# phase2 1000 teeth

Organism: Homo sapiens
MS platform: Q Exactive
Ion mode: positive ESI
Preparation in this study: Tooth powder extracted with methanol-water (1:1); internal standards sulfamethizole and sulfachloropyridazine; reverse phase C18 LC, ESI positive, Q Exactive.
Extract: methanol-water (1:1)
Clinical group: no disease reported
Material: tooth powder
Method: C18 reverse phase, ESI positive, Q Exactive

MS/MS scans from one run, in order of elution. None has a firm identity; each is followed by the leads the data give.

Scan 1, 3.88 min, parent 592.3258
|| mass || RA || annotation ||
|| 592.3270 || 999 || C35H46NO7+ (precursor) ||
|| 143.0703 || 265 || C7H11O3+ ||
|| 148.1120 || 177 || C10H14N+ ||
|| 166.1226 || 156 || C10H16NO+ ||
|| 134.0964 || 133 || C9H12N+ ||
|| 173.0961 || 123 || C12H13O+ ||
|| 165.1149 || 80 || C10H15NO+• ||
|| 164.1070 || 69 || C10H14NO+ ||
|| 147.0804 || 43 || C10H11O+ ||
|| 145.0647 || 41 || C10H9O+ ||
|| 131.0491 || 38 || C9H7O+ ||
|| 149.0597 || 33 || C9H9O2+ ||
|| 135.0440 || 28 || C8H7O2+ ||
|| 151.0993 || 26 ||  ||
|| 87.0441 || 26 || C4H7O2+ ||
|| 107.0491 || 24 || C7H7O+ ||
|| 120.0808 || 20 || C8H10N+ ||
|| 191.1067 || 19 || C12H15O2+ ||
|| 135.0802 || 18 || C9H11O+ ||
|| 91.0543 || 16 || C7H7+ ||
|| 145.1012 || 16 || C11H13+ ||
|| 161.0957 || 13 || C11H13O+ ||
-> Ion formula probably C35H46NO7+. Estimated probability 0.56.

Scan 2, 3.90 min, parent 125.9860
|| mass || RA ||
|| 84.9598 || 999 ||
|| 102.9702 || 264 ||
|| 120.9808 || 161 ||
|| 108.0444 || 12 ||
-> Likely calcium adduct ion: CaC3H4NO2+. Estimated probability 0.65.

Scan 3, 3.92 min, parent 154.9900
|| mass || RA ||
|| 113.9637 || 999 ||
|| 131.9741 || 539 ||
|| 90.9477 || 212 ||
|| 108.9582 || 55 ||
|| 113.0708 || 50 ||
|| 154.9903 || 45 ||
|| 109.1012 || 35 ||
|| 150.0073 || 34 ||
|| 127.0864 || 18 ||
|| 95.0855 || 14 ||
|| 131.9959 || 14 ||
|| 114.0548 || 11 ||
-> Likely inorganic or metal-containing ion. Estimated probability 0.80.

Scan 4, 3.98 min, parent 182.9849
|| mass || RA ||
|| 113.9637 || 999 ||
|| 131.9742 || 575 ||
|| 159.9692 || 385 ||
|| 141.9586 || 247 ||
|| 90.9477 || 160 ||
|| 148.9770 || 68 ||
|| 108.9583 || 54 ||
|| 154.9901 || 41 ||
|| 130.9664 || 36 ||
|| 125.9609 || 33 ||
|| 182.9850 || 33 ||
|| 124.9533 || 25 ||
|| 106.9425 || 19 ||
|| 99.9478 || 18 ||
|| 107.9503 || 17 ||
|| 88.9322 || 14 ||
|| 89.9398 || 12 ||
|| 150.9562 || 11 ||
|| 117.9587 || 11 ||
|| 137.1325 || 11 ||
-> Likely inorganic or metal-containing ion. Estimated probability 0.80.

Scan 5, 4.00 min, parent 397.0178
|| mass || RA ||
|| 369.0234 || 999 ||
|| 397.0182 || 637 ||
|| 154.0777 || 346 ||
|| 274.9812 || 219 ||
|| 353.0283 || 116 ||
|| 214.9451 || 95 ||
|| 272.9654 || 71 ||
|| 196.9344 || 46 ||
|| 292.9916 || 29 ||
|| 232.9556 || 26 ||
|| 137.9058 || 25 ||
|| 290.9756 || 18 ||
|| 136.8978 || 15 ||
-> Mass differences fit CO to 369.0234, CO2 to 353.0283. Ranked ion formulas (unconfirmed): C19H14BrN2O3+, score 0.34. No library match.

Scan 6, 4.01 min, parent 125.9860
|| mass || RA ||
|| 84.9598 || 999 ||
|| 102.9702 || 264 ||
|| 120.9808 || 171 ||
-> Likely calcium adduct ion: CaC3H4NO2+. Estimated probability 0.65.

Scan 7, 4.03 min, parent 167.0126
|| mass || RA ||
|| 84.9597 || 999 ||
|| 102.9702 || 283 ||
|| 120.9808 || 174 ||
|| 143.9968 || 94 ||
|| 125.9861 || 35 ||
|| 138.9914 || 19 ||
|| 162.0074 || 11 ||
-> Likely inorganic or metal-containing ion. Estimated probability 0.80.

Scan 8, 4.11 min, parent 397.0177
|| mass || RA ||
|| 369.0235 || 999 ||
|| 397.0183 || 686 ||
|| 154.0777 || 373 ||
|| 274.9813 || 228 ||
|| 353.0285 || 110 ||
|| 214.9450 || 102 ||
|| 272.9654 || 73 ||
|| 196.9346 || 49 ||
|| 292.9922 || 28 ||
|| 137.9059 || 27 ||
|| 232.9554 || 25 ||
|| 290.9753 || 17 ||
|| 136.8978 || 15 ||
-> Mass differences fit CO to 369.0235, CO2 to 353.0285. Ranked ion formulas (unconfirmed): C19H14BrN2O3+, score 0.34. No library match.

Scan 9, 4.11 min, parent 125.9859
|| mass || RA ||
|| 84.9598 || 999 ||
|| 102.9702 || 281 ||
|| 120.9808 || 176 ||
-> Likely calcium adduct ion: CaC3H4NO2+. Estimated probability 0.65.

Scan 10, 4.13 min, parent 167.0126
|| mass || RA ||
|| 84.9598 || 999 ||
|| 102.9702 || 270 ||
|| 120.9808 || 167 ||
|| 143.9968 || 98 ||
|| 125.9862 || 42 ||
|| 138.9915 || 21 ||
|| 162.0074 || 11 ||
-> Likely inorganic or metal-containing ion. Estimated probability 0.80.

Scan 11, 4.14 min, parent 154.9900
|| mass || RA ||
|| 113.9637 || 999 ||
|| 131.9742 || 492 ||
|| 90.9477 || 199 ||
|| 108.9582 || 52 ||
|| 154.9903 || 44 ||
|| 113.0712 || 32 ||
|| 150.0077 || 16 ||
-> Likely inorganic or metal-containing ion. Estimated probability 0.80.

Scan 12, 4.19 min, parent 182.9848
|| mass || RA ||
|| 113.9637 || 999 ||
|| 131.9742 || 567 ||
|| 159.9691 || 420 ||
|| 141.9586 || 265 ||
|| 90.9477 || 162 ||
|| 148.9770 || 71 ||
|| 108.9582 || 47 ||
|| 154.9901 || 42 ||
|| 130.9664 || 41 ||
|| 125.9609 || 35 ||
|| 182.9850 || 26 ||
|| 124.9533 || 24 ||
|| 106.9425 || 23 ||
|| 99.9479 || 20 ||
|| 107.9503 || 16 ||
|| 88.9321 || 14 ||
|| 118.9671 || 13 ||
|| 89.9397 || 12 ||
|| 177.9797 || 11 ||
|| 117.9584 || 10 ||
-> Likely inorganic or metal-containing ion. Estimated probability 0.80.

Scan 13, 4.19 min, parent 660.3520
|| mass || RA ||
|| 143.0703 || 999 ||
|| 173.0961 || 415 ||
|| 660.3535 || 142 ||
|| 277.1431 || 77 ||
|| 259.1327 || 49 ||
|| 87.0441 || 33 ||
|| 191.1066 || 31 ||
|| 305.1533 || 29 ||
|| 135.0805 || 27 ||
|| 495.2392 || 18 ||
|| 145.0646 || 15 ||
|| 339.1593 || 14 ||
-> Fragments with one fitting formula: 143.0703 C7H11O3+. Ranked ion formulas (unconfirmed): C39H50NO8+, score 0.46. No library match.

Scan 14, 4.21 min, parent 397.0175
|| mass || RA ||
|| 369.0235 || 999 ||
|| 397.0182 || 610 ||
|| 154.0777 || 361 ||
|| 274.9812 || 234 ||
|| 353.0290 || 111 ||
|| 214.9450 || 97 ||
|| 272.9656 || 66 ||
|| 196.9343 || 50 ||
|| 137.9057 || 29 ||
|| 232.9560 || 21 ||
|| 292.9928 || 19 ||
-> Mass differences fit CO to 369.0235, CO2 to 353.0290. Ranked ion formulas (unconfirmed): C19H14BrN2O3+, score 0.31. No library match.

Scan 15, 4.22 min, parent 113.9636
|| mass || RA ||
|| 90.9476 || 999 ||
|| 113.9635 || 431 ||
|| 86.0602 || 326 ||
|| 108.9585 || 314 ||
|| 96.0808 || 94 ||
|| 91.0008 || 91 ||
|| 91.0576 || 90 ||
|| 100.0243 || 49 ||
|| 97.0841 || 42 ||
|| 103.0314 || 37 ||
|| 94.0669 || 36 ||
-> Formula: undetermined. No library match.

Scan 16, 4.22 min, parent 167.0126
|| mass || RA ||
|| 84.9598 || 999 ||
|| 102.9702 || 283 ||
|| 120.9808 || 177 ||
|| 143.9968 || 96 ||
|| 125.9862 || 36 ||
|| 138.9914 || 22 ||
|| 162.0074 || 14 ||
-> Likely inorganic or metal-containing ion. Estimated probability 0.80.

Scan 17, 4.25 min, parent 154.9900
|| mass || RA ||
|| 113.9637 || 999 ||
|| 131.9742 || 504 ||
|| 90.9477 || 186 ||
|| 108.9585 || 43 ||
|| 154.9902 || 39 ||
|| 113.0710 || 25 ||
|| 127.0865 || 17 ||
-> Likely inorganic or metal-containing ion. Estimated probability 0.80.

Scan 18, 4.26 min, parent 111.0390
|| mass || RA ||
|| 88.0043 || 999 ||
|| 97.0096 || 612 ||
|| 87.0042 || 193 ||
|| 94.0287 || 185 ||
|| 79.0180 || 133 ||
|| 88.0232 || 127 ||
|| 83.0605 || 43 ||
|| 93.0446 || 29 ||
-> Formula: undetermined. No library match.

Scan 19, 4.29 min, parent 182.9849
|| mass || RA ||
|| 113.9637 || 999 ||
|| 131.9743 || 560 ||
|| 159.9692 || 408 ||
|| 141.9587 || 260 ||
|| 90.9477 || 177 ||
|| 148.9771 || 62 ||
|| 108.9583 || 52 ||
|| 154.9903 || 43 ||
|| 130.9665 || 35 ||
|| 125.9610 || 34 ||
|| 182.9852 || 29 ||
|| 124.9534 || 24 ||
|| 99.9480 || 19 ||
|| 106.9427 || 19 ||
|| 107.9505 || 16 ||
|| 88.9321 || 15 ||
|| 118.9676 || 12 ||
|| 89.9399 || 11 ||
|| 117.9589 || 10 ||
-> Likely inorganic or metal-containing ion. Estimated probability 0.80.

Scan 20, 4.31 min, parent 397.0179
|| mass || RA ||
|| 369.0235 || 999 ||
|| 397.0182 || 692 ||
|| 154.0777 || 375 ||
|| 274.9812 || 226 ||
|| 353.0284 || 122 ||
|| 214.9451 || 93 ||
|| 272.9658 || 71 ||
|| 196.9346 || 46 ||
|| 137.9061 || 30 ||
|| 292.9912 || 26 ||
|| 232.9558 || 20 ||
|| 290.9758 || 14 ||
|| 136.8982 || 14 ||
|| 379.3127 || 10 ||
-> Mass differences fit CO to 369.0235, CO2 to 353.0284. Ranked ion formulas (unconfirmed): C19H14BrN2O3+, score 0.35. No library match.

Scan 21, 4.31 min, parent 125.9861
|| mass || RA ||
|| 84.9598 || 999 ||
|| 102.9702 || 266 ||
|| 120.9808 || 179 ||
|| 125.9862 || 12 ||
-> Likely calcium adduct ion: CaC3H4NO2+. Estimated probability 0.65.

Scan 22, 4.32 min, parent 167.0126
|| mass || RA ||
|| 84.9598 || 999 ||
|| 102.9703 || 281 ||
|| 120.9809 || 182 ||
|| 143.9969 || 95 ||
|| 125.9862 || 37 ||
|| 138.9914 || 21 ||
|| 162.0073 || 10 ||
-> Likely inorganic or metal-containing ion. Estimated probability 0.80.
